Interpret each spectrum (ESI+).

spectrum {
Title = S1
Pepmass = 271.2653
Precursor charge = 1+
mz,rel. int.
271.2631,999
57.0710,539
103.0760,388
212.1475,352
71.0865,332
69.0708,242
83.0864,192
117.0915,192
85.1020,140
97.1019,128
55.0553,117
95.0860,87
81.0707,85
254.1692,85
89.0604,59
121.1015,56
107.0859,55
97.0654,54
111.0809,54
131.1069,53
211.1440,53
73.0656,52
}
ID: Fragments with one fitting formula: 97.1019 C7H13+, 89.0604 C4H9O2+, 85.1020 C6H13+, 83.0864 C6H11+, 71.0865 C5H11+, 69.0708 C5H9+, 57.0710 C4H9+, 55.0553 C4H7+. Retention time: 4.8 min.

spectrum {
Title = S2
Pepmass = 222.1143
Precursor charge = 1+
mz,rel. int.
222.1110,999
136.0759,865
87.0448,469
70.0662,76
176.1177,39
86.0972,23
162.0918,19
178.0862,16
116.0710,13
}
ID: Fragments with one fitting formula: 87.0448 C4H7O2+, 70.0662 C4H8N+. Retention time: 4.8 min.

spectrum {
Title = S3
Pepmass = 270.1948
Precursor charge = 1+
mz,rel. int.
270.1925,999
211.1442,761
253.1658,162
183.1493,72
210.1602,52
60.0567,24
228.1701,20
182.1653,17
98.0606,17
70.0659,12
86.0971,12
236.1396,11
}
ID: Unknown. Retention time: 4.8 min.

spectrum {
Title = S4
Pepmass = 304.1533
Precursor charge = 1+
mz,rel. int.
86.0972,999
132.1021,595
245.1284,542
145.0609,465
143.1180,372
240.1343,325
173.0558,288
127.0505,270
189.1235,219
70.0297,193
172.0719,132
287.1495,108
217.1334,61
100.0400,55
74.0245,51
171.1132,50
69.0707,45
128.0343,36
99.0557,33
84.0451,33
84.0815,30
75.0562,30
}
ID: Fragments with one fitting formula: 100.0400 C4H6NO2+, 86.0972 C5H12N+, 74.0245 C2H4NO2+, 70.0297 C3H4NO+. Retention time: 4.8 min.

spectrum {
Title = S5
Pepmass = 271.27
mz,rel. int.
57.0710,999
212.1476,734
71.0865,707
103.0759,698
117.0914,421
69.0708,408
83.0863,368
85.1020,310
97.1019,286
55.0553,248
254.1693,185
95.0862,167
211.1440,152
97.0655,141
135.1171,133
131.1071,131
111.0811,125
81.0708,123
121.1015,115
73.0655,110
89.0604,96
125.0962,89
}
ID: Fragments with one fitting formula: 71.0865 C5H11+, 69.0708 C5H9+, 57.0710 C4H9+, 55.0553 C4H7+. Retention time: 4.8 min.

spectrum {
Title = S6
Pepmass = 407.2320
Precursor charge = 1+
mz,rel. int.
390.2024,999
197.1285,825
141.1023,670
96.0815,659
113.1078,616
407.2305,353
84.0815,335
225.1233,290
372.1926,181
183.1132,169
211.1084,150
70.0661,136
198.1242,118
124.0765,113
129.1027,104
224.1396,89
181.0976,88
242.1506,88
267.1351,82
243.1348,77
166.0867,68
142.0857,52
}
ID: Fragments with one fitting formula: 113.1078 C6H13N2+, 96.0815 C6H10N+, 84.0815 C5H10N+, 70.0661 C4H8N+. Retention time: 4.8 min.

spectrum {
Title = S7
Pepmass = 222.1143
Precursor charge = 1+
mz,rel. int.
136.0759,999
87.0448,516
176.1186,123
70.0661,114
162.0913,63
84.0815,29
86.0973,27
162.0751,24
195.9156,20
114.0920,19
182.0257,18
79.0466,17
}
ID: Fragments with one fitting formula: 87.0448 C4H7O2+, 70.0661 C4H8N+. Retention time: 4.8 min.

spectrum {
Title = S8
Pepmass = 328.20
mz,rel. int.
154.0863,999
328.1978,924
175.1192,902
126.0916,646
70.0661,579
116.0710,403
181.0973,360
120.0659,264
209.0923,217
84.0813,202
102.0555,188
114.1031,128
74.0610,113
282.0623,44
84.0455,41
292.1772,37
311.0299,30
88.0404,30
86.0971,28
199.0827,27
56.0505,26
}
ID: Fragments with one fitting formula: 120.0659 C4H10NO3+, 116.0710 C5H10NO2+, 102.0555 C4H8NO2+, 84.0813 C5H10N+, 74.0610 C3H8NO+, 70.0661 C4H8N+. Retention time: 4.8 min.

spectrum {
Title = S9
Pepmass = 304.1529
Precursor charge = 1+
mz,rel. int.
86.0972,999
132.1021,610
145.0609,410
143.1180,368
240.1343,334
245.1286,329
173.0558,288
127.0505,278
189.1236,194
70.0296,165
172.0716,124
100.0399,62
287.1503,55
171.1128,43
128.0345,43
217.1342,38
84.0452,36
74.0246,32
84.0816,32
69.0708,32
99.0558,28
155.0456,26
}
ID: Fragments with one fitting formula: 100.0399 C4H6NO2+, 86.0972 C5H12N+, 70.0296 C3H4NO+. Retention time: 4.8 min.

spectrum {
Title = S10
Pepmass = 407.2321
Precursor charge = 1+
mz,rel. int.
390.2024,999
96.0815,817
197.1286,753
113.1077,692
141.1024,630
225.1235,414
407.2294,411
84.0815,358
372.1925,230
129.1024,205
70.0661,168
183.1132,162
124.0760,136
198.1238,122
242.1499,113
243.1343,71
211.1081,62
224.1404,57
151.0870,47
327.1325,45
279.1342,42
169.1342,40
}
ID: Fragments with one fitting formula: 113.1077 C6H13N2+, 96.0815 C6H10N+, 84.0815 C5H10N+, 70.0661 C4H8N+. Retention time: 4.8 min.

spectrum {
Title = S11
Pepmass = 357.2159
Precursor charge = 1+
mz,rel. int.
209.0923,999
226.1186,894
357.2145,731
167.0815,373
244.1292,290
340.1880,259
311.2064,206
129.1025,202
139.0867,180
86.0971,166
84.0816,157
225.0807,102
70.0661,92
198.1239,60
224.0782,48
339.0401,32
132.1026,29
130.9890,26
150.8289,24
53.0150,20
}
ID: Fragments with one fitting formula: 86.0971 C5H12N+, 84.0816 C5H10N+, 70.0661 C4H8N+. Retention time: 4.8 min.

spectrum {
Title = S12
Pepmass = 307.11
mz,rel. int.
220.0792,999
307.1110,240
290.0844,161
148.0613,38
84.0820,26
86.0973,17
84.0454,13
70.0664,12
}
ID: Unassigned. Retention time: 4.8 min.

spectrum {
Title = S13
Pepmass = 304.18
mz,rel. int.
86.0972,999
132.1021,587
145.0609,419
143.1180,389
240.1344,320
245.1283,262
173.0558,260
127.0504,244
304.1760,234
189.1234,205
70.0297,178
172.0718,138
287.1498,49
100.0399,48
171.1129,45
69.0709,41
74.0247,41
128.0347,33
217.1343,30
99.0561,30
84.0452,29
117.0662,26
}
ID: Fragments with one fitting formula: 86.0972 C5H12N+, 70.0297 C3H4NO+. Retention time: 4.8 min.

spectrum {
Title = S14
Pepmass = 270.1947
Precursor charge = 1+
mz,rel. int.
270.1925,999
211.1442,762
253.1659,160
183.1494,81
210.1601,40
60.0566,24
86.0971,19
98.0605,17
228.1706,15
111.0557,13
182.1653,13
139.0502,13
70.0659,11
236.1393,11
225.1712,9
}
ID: No annotation. Retention time: 4.9 min.

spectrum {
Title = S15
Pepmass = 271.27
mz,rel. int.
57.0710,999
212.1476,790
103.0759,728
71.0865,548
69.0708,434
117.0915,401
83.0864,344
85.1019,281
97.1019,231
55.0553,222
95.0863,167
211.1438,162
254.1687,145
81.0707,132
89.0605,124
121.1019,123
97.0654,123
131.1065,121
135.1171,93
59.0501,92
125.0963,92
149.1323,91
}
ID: Fragments with one fitting formula: 71.0865 C5H11+, 69.0708 C5H9+, 59.0501 C3H7O+, 57.0710 C4H9+, 55.0553 C4H7+. Retention time: 4.9 min.

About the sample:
Organism or sample type: Streptomyces coelicolor
Mass spectrometer: Diones UltiMate 3000
Study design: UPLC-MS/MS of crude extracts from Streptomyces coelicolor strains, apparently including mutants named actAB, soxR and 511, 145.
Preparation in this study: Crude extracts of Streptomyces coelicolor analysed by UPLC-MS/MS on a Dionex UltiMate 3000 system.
Title: Streptomyces data August 2019
